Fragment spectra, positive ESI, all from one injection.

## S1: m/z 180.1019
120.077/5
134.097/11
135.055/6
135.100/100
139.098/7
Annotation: C10H14NO2+; most likely C10H13NO2 as [M+H]+. No structure assigned. Much of the strong signal is not assigned to this ion. tR 4.3 min.

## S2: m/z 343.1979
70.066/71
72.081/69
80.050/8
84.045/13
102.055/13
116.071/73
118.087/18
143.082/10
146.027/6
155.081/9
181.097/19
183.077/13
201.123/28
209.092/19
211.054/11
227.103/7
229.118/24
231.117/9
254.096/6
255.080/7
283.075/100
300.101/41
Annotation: C15H27N4O5+; most likely C15H26N4O5 as [M+H]+. No structure assigned. (p = 0.91). tR 4.3 min.
Peaks: 70.066: C4H8N+ | 72.081: C4H10N+ | 80.050: C5H6N+ | 84.045: C4H6NO+ | 102.055: C4H8NO2+ | 116.071: C5H10NO2+ | 118.087: C5H12NO2+ | 143.082: C6H11N2O2+ | 155.081: C7H11N2O2+ | 181.097: C9H13N2O2+ | 183.077: C8H11N2O3+ | 201.123: C9H17N2O3+ | 209.092: C10H13N2O3+ | 227.103: C10H15N2O4+ | 229.118: C10H17N2O4+

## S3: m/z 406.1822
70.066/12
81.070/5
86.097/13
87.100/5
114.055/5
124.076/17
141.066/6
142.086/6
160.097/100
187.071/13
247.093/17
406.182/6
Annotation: Tentative formulas, best first: C16H28N3O9+, score 0.38. Low-mass fragments fit 160.097 C7H14NO3+, 142.086 C7H12NO2+, 141.066 C6H9N2O2+, 124.076 C7H10NO+, 114.055 C5H8NO2+, 86.097 C5H12N+, 70.066 C4H8N+. tR 4.3 min.

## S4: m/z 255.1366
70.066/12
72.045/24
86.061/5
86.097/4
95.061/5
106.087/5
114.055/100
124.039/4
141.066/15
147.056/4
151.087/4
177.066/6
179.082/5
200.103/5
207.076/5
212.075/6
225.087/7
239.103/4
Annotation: Low-mass fragments fit 95.061 C5H7N2+, 86.061 C4H8NO+, 72.045 C3H6NO+, 70.066 C4H8N+. tR 4.4 min.

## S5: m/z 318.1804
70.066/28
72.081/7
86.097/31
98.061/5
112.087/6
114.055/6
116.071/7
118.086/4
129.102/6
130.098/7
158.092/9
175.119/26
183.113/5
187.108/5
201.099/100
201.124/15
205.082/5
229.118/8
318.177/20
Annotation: Low-mass fragments fit 158.092 C6H12N3O2+, 130.098 C5H12N3O+, 129.102 C6H13N2O+, 116.071 C5H10NO2+, 114.055 C5H8NO2+, 112.087 C5H10N3+, 86.097 C5H12N+. tR 4.5 min.

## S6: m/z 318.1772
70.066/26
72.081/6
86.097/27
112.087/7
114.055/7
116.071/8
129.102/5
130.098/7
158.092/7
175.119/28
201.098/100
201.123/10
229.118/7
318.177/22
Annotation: Tentative formulas, best first: C12H24N5O5+, score 0.52. Top candidate: [M+H]+ of C12H23N5O5. If C12H24N5O5+: fragment formulas: 229.118 C10H17N2O4+, 201.123 C9H17N2O3+, 201.098 C7H13N4O3+, 175.119 C6H15N4O2+, 158.092 C6H12N3O2+, 130.098 C5H12N3O+, 129.102 C6H13N2O+, 116.071 C5H10NO2+, 114.055 C5H8NO2+, 112.087 C5H10N3+, 86.097 C5H12N+, 72.081 C4H10N+, 70.066 C4H8N+. tR 4.5 min.

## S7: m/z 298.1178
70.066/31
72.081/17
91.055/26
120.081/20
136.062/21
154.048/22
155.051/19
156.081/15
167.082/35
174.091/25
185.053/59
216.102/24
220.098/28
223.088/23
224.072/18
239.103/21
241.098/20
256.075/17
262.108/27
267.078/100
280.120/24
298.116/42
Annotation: Low-mass fragments fit 167.082 C8H11N2O2+, 156.081 C11H10N+, 136.062 C5H6N5+, 120.081 C8H10N+, 91.055 C7H7+, 72.081 C4H10N+, 70.066 C4H8N+. tR 4.5 min.

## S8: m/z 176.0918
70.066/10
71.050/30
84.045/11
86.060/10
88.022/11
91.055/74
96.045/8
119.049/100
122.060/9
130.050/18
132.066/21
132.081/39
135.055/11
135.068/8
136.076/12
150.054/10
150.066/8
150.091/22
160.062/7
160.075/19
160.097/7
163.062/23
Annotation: C7H14NO4+; most likely C7H13NO4 as [M+H]+. No structure assigned. Much of the strong signal is not assigned to this ion. tR 4.5 min.

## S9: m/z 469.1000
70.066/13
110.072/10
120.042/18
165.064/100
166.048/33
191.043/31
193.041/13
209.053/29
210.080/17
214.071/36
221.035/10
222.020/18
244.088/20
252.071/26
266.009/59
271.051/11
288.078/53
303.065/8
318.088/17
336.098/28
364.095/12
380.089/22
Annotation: Likely Cephamycin C, COC1(NC(=O)CCCC(N)C(=O)O)C(=O)N2C(C(=O)O)=C(COC(N)=O)CSC21 or a close isomer (C16H22N4O9S, [M+Na]+). (p = 0.82). tR 4.6 min.
Ranked candidates for C16H22N4O9S [M+Na]+: Cephamycin C, COC1(NC(=O)CCCC(N)C(=O)O)C(=O)N2C(C(=O)O)=C(COC(N)=O)CSC21: 0.21 | COC1C(=O)N2C(C(=O)O)=C(COC(N)=O)C(NC(=O)CCCC(N)C(=O)O)SC12: 0.04 | none of these: 0.75
Peaks: 70.066: C4H8N+ | 110.072: C5H8N3+ | 120.042: C5H7NNaO+ | 165.064: C6H10N2NaO2+ | 166.048: C6H9NNaO3+ | 191.043: C7H8N2NaO3+ | 209.053: C7H10N2NaO4+ | 210.080: C7H16NO4S+ | 214.071: C9H12NO5+ | 222.020: C8H9NNaO3S+ | 252.071: C8H14NO8+ | 288.078: C12H15N3NaO2S+ | 303.065: C11H15N2O6S+ | 318.088: C13H17N3NaO3S+ | 336.098: C13H19N3NaO4S+ | 364.095: C14H19N3NaO5S+ | 380.089: C14H19N3NaO6S+ (loss of C2H3NO3)

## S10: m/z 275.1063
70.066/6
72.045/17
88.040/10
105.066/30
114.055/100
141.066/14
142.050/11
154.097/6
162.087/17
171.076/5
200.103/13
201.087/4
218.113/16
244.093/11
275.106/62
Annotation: Low-mass fragments fit 171.076 C7H11N2O3+, 142.050 C6H8NO3+, 141.066 C6H9N2O2+, 114.055 C5H8NO2+, 105.066 C3H9N2O2+, 88.040 C3H6NO2+, 72.045 C3H6NO+, 70.066 C4H8N+. tR 4.6 min.

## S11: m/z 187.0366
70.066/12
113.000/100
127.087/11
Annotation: Unassigned. tR 4.7 min.

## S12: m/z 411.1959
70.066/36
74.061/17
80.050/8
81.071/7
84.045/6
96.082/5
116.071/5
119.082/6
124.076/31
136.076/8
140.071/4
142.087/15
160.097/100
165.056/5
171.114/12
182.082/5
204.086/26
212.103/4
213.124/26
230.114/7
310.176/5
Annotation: Low-mass fragments fit 171.114 C8H15N2O2+, 160.097 C7H14NO3+, 142.087 C7H12NO2+, 136.076 C8H10NO+, 124.076 C7H10NO+, 119.082 C4H11N2O2+, 74.061 C3H8NO+. tR 4.8 min.

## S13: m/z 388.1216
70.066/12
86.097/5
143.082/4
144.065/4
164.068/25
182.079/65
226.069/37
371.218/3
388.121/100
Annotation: C14H23NNaO10+; most likely C14H23NO10 as [M+Na]+. No structure assigned. (p = 0.89). tR 4.8 min.
Peaks: 70.066: C4H8N+ | 86.097: C5H12N+ | 144.065: C6H10NO3+ | 164.068: C7H11NNaO2+ | 182.079: C7H13NNaO3+ | 226.069: C8H13NNaO5+ | 388.121: precursor

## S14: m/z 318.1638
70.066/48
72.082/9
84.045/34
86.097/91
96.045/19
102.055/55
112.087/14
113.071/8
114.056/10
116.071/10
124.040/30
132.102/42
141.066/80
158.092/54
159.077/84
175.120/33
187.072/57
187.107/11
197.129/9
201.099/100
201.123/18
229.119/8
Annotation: Low-mass fragments fit 132.102 C6H14NO2+, 116.071 C5H10NO2+, 113.071 C5H9N2O+, 112.087 C5H10N3+, 102.055 C4H8NO2+, 96.045 C5H6NO+, 86.097 C5H12N+, 84.045 C4H6NO+. tR 4.8 min.

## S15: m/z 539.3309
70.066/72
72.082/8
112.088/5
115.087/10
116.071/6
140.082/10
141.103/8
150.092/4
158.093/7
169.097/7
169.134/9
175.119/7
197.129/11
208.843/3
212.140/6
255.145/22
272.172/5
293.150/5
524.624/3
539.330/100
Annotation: Low-mass fragments fit 169.134 C9H17N2O+, 169.097 C8H13N2O2+, 158.093 C6H12N3O2+, 150.092 C9H12NO+, 141.103 C7H13N2O+, 140.082 C6H10N3O+, 116.071 C5H10NO2+, 115.087 C5H11N2O+, 112.088 C5H10N3+, 70.066 C4H8N+. tR 4.9 min.

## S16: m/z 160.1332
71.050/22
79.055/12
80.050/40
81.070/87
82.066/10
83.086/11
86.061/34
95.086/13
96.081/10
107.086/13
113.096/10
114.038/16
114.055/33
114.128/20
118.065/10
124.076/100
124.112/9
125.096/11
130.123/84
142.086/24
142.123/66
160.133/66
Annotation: Composition C8H18NO2+; not identified further. (p = 1.00). tR 5.0 min.
Peaks: 71.050: C4H7O+ (loss of C4H11NO) | 79.055: C6H7+ (loss of C2H11NO2) | 80.050: C5H6N+ (loss of C3H12O2) | 81.070: C6H9+ (loss of C2H9NO2) | 82.066: C5H8N+ (loss of C3H10O2) | 83.086: C6H11+ (loss of C2H7NO2) | 86.061: C4H8NO+ (loss of C4H10O) | 95.086: C7H11+ (loss of CH7NO2) | 96.081: C6H10N+ (loss of C2H8O2) | 107.086: C8H11+ (loss of 2 H2O + NH3) | 113.096: C7H13O+ (loss of CH5NO) | 114.128: C7H16N+ (loss of CH2O2) | 124.112: C8H14N+ (loss of 2 H2O) | 125.096: C8H13O+ (loss of H2O + NH3) | 130.123: C7H16NO+ (loss of CH2O) | 142.123: C8H16NO+ (loss of H2O) | 160.133: precursor

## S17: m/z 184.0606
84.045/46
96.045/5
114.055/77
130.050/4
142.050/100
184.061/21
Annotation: Tentatively 1-(2-carboxyethyl)-5-oxopyrrolidine-2-carboxylic acid, O=C(O)CCN1C(=O)CCC1C(=O)O (C8H11NO5, [M+H-H2O]+). Likely class: Carboxylic acids and derivatives. (p = 0.53). tR 5.0 min.
Ranked candidates: 1-(2-carboxyethyl)-5-oxopyrrolidine-2-carboxylic acid, O=C(O)CCN1C(=O)CCC1C(=O)O as [M+H-H2O]+: 0.53 | 2-(1-carboxyethylamino)pentanedioic acid, CC(NC(CCC(=O)O)C(=O)O)C(=O)O as [M+H-2H2O]+: 0.04 | none of these: 0.43
Peaks: 84.045: C4H6NO+ | 96.045: C5H6NO+ (loss of C3H4O3) | 114.055: C5H8NO2+ (loss of C3H2O2) | 130.050: C5H8NO3+ (loss of C3H2O) | 142.050: C6H8NO3+ (loss of C2H2O) | 184.061: precursor

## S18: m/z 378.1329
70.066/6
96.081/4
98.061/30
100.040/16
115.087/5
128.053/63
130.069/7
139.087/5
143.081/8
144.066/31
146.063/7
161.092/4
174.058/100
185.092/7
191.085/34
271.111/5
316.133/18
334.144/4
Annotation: Tentative formulas, best first: C14H24N3O7S+, score 0.52. Top candidate: [M+H]+ of C14H23N3O7S. If C14H24N3O7S+: fragments: 334.144 C13H24N3O5S+, 316.133 C13H22N3O4S+, 271.111 C12H19N2O3S+, 191.085 C7H15N2O2S+, 185.092 C8H13N2O3+, 174.058 C7H12NO2S+, 161.092 C6H13N2O3+, 146.063 C6H12NOS+, 144.066 C6H10NO3+, 143.081 C6H11N2O2+, 139.087 C7H11N2O+, 130.069 C6H12NS+, 128.053 C6H10NS+, 115.087 C5H11N2O+, 100.040 C4H6NO2+, 98.061 C5H8NO+, 96.081 C6H10N+, 70.066 C4H8N+. tR 5.0 min.

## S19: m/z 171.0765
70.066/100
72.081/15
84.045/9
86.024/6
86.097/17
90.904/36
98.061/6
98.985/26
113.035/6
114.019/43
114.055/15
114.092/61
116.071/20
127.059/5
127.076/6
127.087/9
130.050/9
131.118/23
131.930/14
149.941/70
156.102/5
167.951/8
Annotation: Best ion formula, uncertain: C7H11N2O3+. Much of the strong signal is not assigned to this ion. tR 5.1 min.

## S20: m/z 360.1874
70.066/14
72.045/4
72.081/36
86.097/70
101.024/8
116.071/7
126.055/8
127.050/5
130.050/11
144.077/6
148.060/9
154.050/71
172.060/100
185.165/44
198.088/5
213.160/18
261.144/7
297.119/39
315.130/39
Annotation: Precursor loses C2H7N to 315.130. Low-mass fragments fit 154.050 C7H8NO3+, 144.077 C5H10N3O2+, 130.050 C5H8NO3+, 126.055 C6H8NO2+, 116.071 C5H10NO2+, 101.024 C4H5O3+, 86.097 C5H12N+, 72.081 C4H10N+, 70.066 C4H8N+. tR 5.1 min.

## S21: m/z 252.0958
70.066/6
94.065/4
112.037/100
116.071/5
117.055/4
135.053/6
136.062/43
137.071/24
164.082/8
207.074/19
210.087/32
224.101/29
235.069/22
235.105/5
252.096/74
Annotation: Precursor loses NH3 to 235.069, CO to 224.101, CH3NO to 207.074. Low-mass fragments fit 137.071 C7H9N2O+, 136.062 C5H6N5+, 70.066 C4H8N+. tR 5.1 min.

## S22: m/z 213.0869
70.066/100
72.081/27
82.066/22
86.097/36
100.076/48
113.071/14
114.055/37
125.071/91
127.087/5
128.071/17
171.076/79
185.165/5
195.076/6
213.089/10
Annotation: C9H13N2O4+; most likely C9H12N2O4 as [M+H]+. No structure assigned. Likely class: Carboxylic acids and derivatives. (p = 0.75). tR 5.2 min.
Peaks: 70.066: C4H8N+ | 72.081: C4H10N+ | 82.066: C5H8N+ | 100.076: C5H10NO+ | 113.071: C5H9N2O+ | 114.055: C5H8NO2+ (loss of C4H5NO2) | 125.071: C6H9N2O+ (loss of C3H4O3) | 127.087: C6H11N2O+ (loss of C3H2O3) | 128.071: C6H10NO2+ (loss of C3H3NO2) | 171.076: C7H11N2O3+ (loss of C2H2O) | 195.076: C9H11N2O3+ (loss of H2O) | 213.089: precursor

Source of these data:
Source: Streptomyces clavuligerus
MS platform: Q Exactive
This injection: extract: methanol; genotype: nocE overexpression
Project: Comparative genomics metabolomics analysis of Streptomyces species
